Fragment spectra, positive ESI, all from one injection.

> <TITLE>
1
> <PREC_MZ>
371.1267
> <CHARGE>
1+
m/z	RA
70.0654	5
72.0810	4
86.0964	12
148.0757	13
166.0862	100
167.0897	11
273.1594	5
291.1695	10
Candidate ion formulas, none certain: C16H23N2O6S+ (score 0.22, explains 92%). Losses from the precursor: SO3 to 291.1695. Low-mass fragments fit 86.0964 C5H12N+. It comes off at 2.6 min.

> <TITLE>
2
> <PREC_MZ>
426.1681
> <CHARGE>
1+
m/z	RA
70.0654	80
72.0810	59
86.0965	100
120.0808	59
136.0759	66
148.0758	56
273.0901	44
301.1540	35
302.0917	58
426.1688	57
Low-mass fragments fit 120.0808 C8H10N+, 86.0965 C5H12N+, 72.0810 C4H10N+, 70.0654 C4H8N+. Often a marker: 120.0808 (phenylalanine immonium), 86.0965 (leucine or isoleucine immonium), 70.0654 (proline immonium); isomers are possible. It comes off at 2.6 min.

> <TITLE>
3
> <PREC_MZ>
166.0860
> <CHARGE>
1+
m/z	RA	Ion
84.9597	62
93.0699	10	C7H9+ (C2H3NO2 lost)
102.9703	16
107.0866	9	C8H11+ (CHNO2 lost)
120.0809	100	C8H10N+ phenylalanine immonium
120.9808	10
121.0842	11
121.1014	12
123.0442	15	C7H7O2+ (C2H5N lost)
166.0860	22	precursor
Likely Phenylalanine, NC(Cc1ccccc1)C(=O)O (C9H11NO2, [M+H]+). It comes off at 2.7 min.
Possible structures for C9H11NO2 [M+H]+ (probability): Phenylalanine, NC(Cc1ccccc1)C(=O)O, p=0.80; none of these, p=0.20

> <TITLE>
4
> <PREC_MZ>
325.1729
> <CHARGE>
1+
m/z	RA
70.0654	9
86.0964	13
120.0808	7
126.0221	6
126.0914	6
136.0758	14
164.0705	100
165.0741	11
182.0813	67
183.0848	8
Low-mass fragments fit 120.0808 C8H10N+, 86.0964 C5H12N+, 70.0654 C4H8N+. It comes off at 2.7 min.

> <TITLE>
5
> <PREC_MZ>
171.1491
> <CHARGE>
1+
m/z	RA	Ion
67.0545	12	C5H7+ (C4H12N2O lost)
72.0446	51	C3H6NO+ (C6H13N lost)
83.0856	18	C6H11+ (C3H8N2O lost)
86.0964	39	C5H12N+ (C4H7NO lost)
89.0709	84	C3H9N2O+ (C6H10 lost)
109.1015	11	C8H13+ (CH6N2O lost)
122.0192	14
148.9769	19
150.0143	26
171.1491	100	precursor
[M+H]+ of C9H18N2O; best candidate, uncertain: 3-Cyclohexyl-1,1-dimethylurea, CN(C)C(=O)NC1CCCCC1. It comes off at 2.7 min.
Possible structures for C9H18N2O [M+H]+ (probability): 3-Cyclohexyl-1,1-dimethylurea, CN(C)C(=O)NC1CCCCC1, p=0.60; none of these, p=0.40

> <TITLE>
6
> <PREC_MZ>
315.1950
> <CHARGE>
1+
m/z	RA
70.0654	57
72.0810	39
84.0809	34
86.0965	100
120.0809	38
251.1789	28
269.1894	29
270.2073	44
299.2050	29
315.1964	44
Losses from the precursor: CH2O2 to 269.1894, CH2O2 + H2O to 251.1789. Low-mass fragments fit 120.0809 C8H10N+, 86.0965 C5H12N+, 84.0809 C5H10N+, 72.0810 C4H10N+, 70.0654 C4H8N+. Often a marker: 120.0809 (phenylalanine immonium), 86.0965 (leucine or isoleucine immonium), 84.0809 (lysine or pipecolate immonium); isomers are possible. It comes off at 2.7 min.

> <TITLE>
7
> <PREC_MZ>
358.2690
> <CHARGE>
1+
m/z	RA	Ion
70.0654	5	C4H8N+
72.0810	5	C4H10N+
86.0964	100	C5H12N+
87.0997	6
137.0599	18	C8H9O2+
199.1807	43	C11H23N2O+ (C7H13NO3 lost)
200.1841	6
227.1753	14	C12H23N2O2+ (C6H13NO2 lost)
245.1855	5	C12H25N2O3+ (C6H11NO lost)
C18H36N3O4+; most likely C18H35N3O4 as [M+H]+. No structure assigned. It comes off at 2.7 min.
Possible structures for C18H35N3O4 [M+H]+ (probability): Leu-leu-leu, CC(C)CC(N)C(=O)NC(CC(C)C)C(=O)NC(CC(C)C)C(=O)O, p=0.15; Ile-Ile-Ile, CCC(C)C(N)C(=O)NC(C(=O)NC(C(=O)O)C(C)CC)C(C)CC, p=0.04; none of these, p=0.81

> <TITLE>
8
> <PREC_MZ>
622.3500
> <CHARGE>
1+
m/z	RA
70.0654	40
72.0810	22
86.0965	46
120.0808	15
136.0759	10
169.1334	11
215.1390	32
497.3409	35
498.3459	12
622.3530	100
Low-mass fragments fit 120.0808 C8H10N+, 86.0965 C5H12N+, 72.0810 C4H10N+, 70.0654 C4H8N+. Often a marker: 120.0808 (phenylalanine immonium), 86.0965 (leucine or isoleucine immonium), 70.0654 (proline immonium); isomers are possible. It comes off at 2.7 min.

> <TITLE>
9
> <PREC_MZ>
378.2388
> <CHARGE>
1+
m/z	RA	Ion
70.0654	8	C4H8N+
72.0810	42	C4H10N+
86.0964	100	C5H12N+
87.0996	6
120.0808	32	C8H10N+
166.0862	6	C9H12NO2+
185.1650	62	C10H21N2O+ (C10H11NO3 lost)
186.1685	8
213.1598	22	C11H21N2O2+ (C9H11NO2 lost)
233.1656	7	C14H21N2O+ (C6H11NO3 lost)
[M+H]+ of C20H31N3O4; a weak lead is Val-Ile-Phe, CCC(C)C(NC(=O)C(N)C(C)C)C(=O)NC(Cc1ccccc1)C(=O)O or something close to it. Class: Polypeptides. It comes off at 2.7 min.
Possible structures for C20H31N3O4 [M+H]+ (probability): Val-Leu-Phe, CC(C)CC(NC(=O)C(N)C(C)C)C(=O)NC(Cc1ccccc1)C(=O)O, p=0.19; Val-Ile-Phe, CCC(C)C(NC(=O)C(N)C(C)C)C(=O)NC(Cc1ccccc1)C(=O)O, p=0.08; none of these, p=0.73

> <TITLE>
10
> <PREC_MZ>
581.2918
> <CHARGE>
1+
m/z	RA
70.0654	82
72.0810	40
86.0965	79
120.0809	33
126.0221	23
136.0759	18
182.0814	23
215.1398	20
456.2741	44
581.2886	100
Low-mass fragments fit 120.0809 C8H10N+, 86.0965 C5H12N+, 72.0810 C4H10N+, 70.0654 C4H8N+. Often a marker: 120.0809 (phenylalanine immonium), 86.0965 (leucine or isoleucine immonium), 70.0654 (proline immonium); isomers are possible. It comes off at 2.7 min.

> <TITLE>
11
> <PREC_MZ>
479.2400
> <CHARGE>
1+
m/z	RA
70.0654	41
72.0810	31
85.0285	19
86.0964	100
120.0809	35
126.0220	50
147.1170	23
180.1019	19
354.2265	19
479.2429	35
Low-mass fragments fit 147.1170 C11H15+, 120.0809 C8H10N+, 86.0964 C5H12N+, 85.0285 C4H5O2+, 72.0810 C4H10N+, 70.0654 C4H8N+. Often a marker: 120.0809 (phenylalanine immonium), 86.0964 (leucine or isoleucine immonium), 70.0654 (proline immonium); isomers are possible. It comes off at 2.7 min.

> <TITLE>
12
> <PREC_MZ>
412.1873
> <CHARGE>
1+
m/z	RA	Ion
70.0654	7	C4H8N+
86.0964	12	C5H12N+
120.0822	6
136.1122	5	C9H14N+
138.0915	8	C8H12NO+
162.0912	13	C10H12NO+
180.1019	17	C10H14NO2+
274.1429	6
287.1052	100
288.1081	16
Best ion formula, uncertain: C20H27N3NaO5+. This ion alone may not settle the call. It comes off at 2.7 min.

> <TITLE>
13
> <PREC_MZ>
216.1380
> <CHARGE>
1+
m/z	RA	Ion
173.0834	5
188.1071	10	C12H14NO+ (C2H4 lost)
201.1150	88
202.1185	15
216.1383	100	precursor
C14H18NO+; most likely C14H17NO as [M+H]+. No structure assigned. It comes off at 2.7 min.
Possible structures for C14H17NO [M+H]+ (probability): 6-methoxy-4a-methyl-1,2,3,4-tetrahydrocarbazole, COc1ccc2c(c1)C1(C)CCCCC1=N2, p=0.06; 7-methoxy-9-methyl-1,2,3,4-tetrahydrocarbazole, COc1ccc2c3c(n(C)c2c1)CCCC3, p=0.05; 8-methoxy-5-methyl-2,3,4,9-tetrahydro-1H-carbazole, COc1ccc(C)c2c3c([nH]c12)CCCC3, p=0.05; COc1cc2c3c(c1)c(C)c(C)n3CCC2, p=0.04; 8-methoxy-9-methyl-1,2,3,4-tetrahydrocarbazole, COc1cccc2c3c(n(C)c12)CCCC3, p=0.04; none of these, p=0.76

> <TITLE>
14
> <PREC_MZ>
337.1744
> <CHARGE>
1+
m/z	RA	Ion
86.0964	7	C5H12N+
120.0808	7	C8H10N+
124.0758	11	C7H10NO+
136.0758	10	C8H10NO+
143.1180	6	C7H15N2O+ (C10H10O4 lost)
164.0704	100	C9H10NO2+ (C8H15NO3 lost)
165.0740	12
182.0813	92	C9H12NO3+ (C8H13NO2 lost)
183.0847	11
Best ion formula, uncertain: C17H25N2O5+. This ion alone may not settle the call. It comes off at 2.7 min.

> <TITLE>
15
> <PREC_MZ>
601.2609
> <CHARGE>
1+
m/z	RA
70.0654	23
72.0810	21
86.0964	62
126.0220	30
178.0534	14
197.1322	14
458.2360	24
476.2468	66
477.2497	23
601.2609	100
Low-mass fragments fit 86.0964 C5H12N+, 72.0810 C4H10N+, 70.0654 C4H8N+. Often a marker: 86.0964 (leucine or isoleucine immonium), 70.0654 (proline immonium); isomers are possible. It comes off at 2.7 min.

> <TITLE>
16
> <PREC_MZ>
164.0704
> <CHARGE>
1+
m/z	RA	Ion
120.0809	15	C8H10N+ (CO2 lost)
136.0759	100	C8H10NO+ (CO lost)
137.0794	10
139.9825	4
148.0762	4
164.0704	25	precursor
[M+H-H2O]+ of C9H11NO3; a weak lead is Tyrosine, NC(Cc1ccc(O)cc1)C(=O)O or something close to it. It comes off at 2.7 min.
Possible structures for C9H11NO3 [M+H-H2O]+ (probability): Tyrosine, NC(Cc1ccc(O)cc1)C(=O)O, p=0.07; 3-Hydroxyphenylalanine, NC(Cc1cccc(O)c1)C(=O)O, p=0.03; none of these, p=0.90

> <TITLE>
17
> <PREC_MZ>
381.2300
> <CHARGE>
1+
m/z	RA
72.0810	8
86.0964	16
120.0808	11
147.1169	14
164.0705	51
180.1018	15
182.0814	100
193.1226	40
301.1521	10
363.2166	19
Candidate ion formulas, none certain: C22H29N4O2+ (score 0.17, explains 86%); C21H34ClN2O2+ (score 0.11, explains 86%). Low-mass fragments fit 147.1169 C11H15+, 120.0808 C8H10N+, 86.0964 C5H12N+, 72.0810 C4H10N+. Often a marker: 86.0964 (leucine or isoleucine immonium); isomers are possible. It comes off at 2.7 min.

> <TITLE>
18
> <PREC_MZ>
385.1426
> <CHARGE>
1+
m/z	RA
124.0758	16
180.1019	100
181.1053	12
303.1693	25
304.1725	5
Candidate ion formulas, none certain: C17H25N2O6S+ (score 0.21, explains 88%). It comes off at 2.7 min.

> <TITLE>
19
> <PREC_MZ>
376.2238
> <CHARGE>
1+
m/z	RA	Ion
70.0654	100	C4H8N+
72.0810	27	C4H10N+
86.0965	57	C5H12N+
120.0808	52	C8H10N+
183.1493	13	C10H19N2O+ (C10H11NO3 lost)
185.1650	22	C10H21N2O+ (C10H9NO3 lost)
217.1353	17	C13H17N2O+ (C7H13NO3 lost)
219.1492	15	C13H19N2O+ (C7H11NO3 lost)
229.1545	19	C11H21N2O3+ (C9H9NO lost)
263.1385	45	C14H19N2O3+ (C6H11NO lost)
C20H30N3O4+; most likely C20H29N3O4 as [M+H]+. No structure assigned. It comes off at 2.7 min.

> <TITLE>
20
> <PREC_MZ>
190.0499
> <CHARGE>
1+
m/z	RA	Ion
162.0549	100	C9H8NO2+ (CO lost)
163.0584	11
190.0500	74	precursor
Likely Kynurenic acid, O=C(O)c1cc(=O)c2ccccc2[nH]1 (C10H7NO3, [M+H]+). Class: Quinolines and derivatives. It comes off at 2.7 min.
Possible structures for C10H7NO3 [M+H]+ (probability): Kynurenic acid, O=C(O)c1cc(=O)c2ccccc2[nH]1, p=0.79; 8-hydroxy-2-quinolinecarboxylic acid, O=C(O)c1ccc2cccc(O)c2n1, p=0.05; none of these, p=0.16

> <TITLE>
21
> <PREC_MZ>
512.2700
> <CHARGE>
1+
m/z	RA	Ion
70.0654	37	C4H8N+
72.0810	27	C4H10N+
86.0964	52	C5H12N+
120.0809	19	C8H10N+
126.0220	64	C2H8NO3S+
209.1325	100	C16H17+
210.1359	17
333.2207	30	C24H29O+ (C2H13NO6S lost)
351.2314	23	C24H31O2+ (C2H11NO5S lost)
476.2474	17	C26H38NO5S+ (2 H2O lost)
Best ion formula, uncertain: C26H42NO7S+. Class: Steroids and steroid derivatives. It comes off at 2.8 min.

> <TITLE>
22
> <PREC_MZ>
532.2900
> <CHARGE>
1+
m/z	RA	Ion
70.0654	51	C4H8N+
72.0810	31	C4H10N+
86.0964	100	C5H12N+
120.0809	25	C8H10N+
126.0220	78	C2H8NO3S+
136.0759	18	C8H10NO+
208.0637	20	C7H14NO4S+
335.2363	34	C24H31O+ (C2H15NO7S lost)
460.2525	16	C26H38NO4S+ (H8O4 lost)
478.2620	19	C26H40NO5S+ (3 H2O lost)
C26H46NO8S+; most likely C26H45NO8S as [M+H]+. No structure assigned. Class: Steroids and steroid derivatives. It comes off at 2.8 min.
Possible structures for C26H45NO8S [M+H]+ (probability): CC(CCC(=O)NCCS(=O)(=O)O)C1CCC2(O)C3C(O)CC4CC(O)CC(O)C4(C)C3CCC12C, p=0.04; CC(CCC(=O)NCCS(=O)(=O)O)C1CCC2C3C(O)C(O)C4CC(O)CCC4(C)C3CC(O)C12C (in silico), p=0.03; CC(CCC(=O)NCCS(=O)(=O)O)C1C(O)CC2C3C(O)C(O)C4CC(O)CCC4(C)C3CCC21C (in silico), p=0.03; none of these, p=0.90

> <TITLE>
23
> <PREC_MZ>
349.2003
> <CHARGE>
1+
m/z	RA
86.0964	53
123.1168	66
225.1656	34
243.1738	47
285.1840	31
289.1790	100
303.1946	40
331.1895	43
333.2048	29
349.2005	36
Losses from the precursor: H2O to 331.1895, CH2O2 to 303.1946, C2H4O2 to 289.1790, CH2O2 + H2O to 285.1840. Low-mass fragments fit 123.1168 C9H15+, 86.0964 C5H12N+. Often a marker: 86.0964 (leucine or isoleucine immonium); isomers are possible. It comes off at 2.8 min.

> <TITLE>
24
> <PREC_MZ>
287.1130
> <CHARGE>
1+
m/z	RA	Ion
86.0964	6
157.0757	8	C10H9N2+ (C4H6N2O3 lost)
162.0911	6	C10H12NO+ (C4H3N3O2 lost)
175.0866	100	C10H11N2O+ (C4H4N2O2 lost)
176.0902	12
186.1026	15	C11H12N3+ (C3H3NO3 lost)
230.0921	66	C12H12N3O2+ (C2H3NO lost)
231.0954	10
257.1028	9	C13H13N4O2+ (CH2O lost)
273.0976	23	C13H13N4O3+ (CH2 lost)
Best ion formula, uncertain: C14H15N4O3+. It comes off at 2.8 min.

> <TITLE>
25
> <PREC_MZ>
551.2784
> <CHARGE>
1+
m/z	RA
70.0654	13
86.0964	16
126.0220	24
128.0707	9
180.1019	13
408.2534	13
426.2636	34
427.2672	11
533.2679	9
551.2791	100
Candidate ion formulas, none certain: C28H43N2O7S+ (score 0.20, explains 100%). Losses from the precursor: H2O to 533.2679. Low-mass fragments fit 86.0964 C5H12N+, 70.0654 C4H8N+. Often a marker: 86.0964 (leucine or isoleucine immonium), 70.0654 (proline immonium); isomers are possible. It comes off at 2.8 min.

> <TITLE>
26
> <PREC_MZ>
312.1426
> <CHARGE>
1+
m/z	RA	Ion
124.0758	100	C7H10NO+ (C8H12O5 lost)
138.0915	16	C8H12NO+ (C7H10O5 lost)
166.0862	32	C9H12NO2+ (C6H10O4 lost)
168.1019	14	C9H14NO2+ (C6H8O4 lost)
173.0961	28	C12H13O+ (C3H9NO5 lost)
234.1123	15	C13H16NO3+ (C2H6O3 lost)
267.1737	56
294.1326	22	C15H20NO5+ (H2O lost)
295.2038	12
312.1423	21	precursor
The ion is C15H22NO6+. A better scan would help confirm this. It comes off at 2.8 min.
Possible structures for C15H21NO6 [M+H]+ (probability): Domoic acid, CC(=CC=CC(C)C(=O)O)C1CNC(C(=O)O)C1CC(=O)O, p=0.11; none of these, p=0.89

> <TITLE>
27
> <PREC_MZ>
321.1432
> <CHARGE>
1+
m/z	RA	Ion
70.0654	16	C4H8N+
86.0965	20	C5H12N+
95.0854	13	C7H11+
126.0220	18
243.1123	22	C14H15N2O2+ (C2H6O3 lost)
257.1281	16	C15H17N2O2+ (CH2O2 + H2O lost)
258.1161	27
285.1225	100	C16H17N2O3+ (2 H2O lost)
286.1270	22
303.1327	22	C16H19N2O4+ (H2O lost)
C16H21N2O5+; most likely C16H20N2O5 as [M+H]+. No structure assigned. It comes off at 2.8 min.

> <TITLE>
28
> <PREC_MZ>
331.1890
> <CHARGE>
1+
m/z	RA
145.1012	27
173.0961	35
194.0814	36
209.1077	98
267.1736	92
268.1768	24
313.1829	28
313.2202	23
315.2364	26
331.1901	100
Losses from the precursor: CH2O2 + H2O to 267.1736. Low-mass fragments fit 145.1012 C11H13+. It comes off at 2.8 min.

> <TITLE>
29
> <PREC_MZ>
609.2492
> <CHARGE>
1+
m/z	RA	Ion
126.0220	55	C2H8NO3S+
208.0638	25	C7H14NO4S+
209.1325	100
333.2206	31
335.2362	62
351.2315	27
460.2515	34
476.2467	39
478.2621	72
514.2829	27	C26H44NO7S+ (HNO3S lost)
C26H45N2O10S2+; most likely C26H41NO10S2 as [M+NH4]+. No structure assigned. Class: Steroids and steroid derivatives. It comes off at 2.8 min.

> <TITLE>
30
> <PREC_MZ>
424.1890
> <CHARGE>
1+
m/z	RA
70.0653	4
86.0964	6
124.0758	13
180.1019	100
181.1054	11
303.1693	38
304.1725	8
Candidate ion formulas, none certain: C20H30N3O5S+ (score 0.16, explains 100%). Low-mass fragments fit 86.0964 C5H12N+. It comes off at 2.8 min.

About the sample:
Organism or sample type: Mus musculus
MS platform: Q Exactive
Preparation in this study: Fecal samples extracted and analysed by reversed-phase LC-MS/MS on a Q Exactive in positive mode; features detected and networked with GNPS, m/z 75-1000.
Method: RPLC positive mode Q Exactive
Genotype: Ldlr knockout
Medium: high-fat diet
Health: healthy
Time: age 12 weeks
Material: feces
Treatment: air (control)
Study: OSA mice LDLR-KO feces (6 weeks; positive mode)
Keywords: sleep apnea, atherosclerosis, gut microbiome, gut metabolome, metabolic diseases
